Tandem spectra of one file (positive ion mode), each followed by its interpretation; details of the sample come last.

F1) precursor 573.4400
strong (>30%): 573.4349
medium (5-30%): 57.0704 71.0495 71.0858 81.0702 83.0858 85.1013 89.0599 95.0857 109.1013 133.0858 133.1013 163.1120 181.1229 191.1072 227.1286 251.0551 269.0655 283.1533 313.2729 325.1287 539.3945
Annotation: Small ions: 163.1120 C11H15O+, 133.1013 C10H13+, 109.1013 C8H13+, 95.0857 C7H11+, 89.0599 C4H9O2+, 85.1013 C6H13+, 83.0858 C6H11+, 81.0702 C6H9+, 71.0858 C5H11+, 71.0495 C4H7O+, 57.0704 C4H9+. Often a marker: 89.0599 (polyethylene glycol unit); isomers are possible. No confident formula. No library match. Eluted at 5.3 min.

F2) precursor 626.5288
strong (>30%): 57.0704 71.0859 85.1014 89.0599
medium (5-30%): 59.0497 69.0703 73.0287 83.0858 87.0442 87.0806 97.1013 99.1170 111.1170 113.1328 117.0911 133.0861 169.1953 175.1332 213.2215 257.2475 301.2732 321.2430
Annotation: Small ions: 169.1953 C12H25+, 133.0861 C6H13O3+, 113.1328 C8H17+, 111.1170 C8H15+, 99.1170 C7H15+, 97.1013 C7H13+, 89.0599 C4H9O2+, 87.0806 C5H11O+, 87.0442 C4H7O2+, 85.1014 C6H13+, 83.0858 C6H11+, 73.0287 C3H5O2+, 71.0859 C5H11+, 69.0703 C5H9+, 59.0497 C3H7O+, 57.0704 C4H9+. Often a marker: 133.0861 (polyethylene glycol unit), 89.0599 (polyethylene glycol unit); isomers are possible. No confident formula. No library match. Eluted at 5.5 min.

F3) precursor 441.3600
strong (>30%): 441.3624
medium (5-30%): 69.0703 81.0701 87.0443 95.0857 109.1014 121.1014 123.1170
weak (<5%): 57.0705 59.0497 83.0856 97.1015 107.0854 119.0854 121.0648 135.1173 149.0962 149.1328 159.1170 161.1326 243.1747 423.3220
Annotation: Small ions: 161.1326 C12H17+, 159.1170 C12H15+, 149.1328 C11H17+, 135.1173 C10H15+, 123.1170 C9H15+, 121.1014 C9H13+, 119.0854 C9H11+, 109.1014 C8H13+, 107.0854 C8H11+, 97.1015 C7H13+, 95.0857 C7H11+, 87.0443 C4H7O2+, 83.0856 C6H11+, 81.0701 C6H9+, 69.0703 C5H9+, 59.0497 C3H7O+, 57.0705 C4H9+. Candidate ion formulas, none certain: C26H49O5+, score 0.44. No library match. Eluted at 5.5 min.

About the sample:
Organism or sample type: Homo sapiens
MS platform: Q Exactive
Extract: ethanol-water (9:1)
Time: day 7
Material: feces
Method: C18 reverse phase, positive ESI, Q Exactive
Keywords: SEED, untargeted metabolomics, fecal
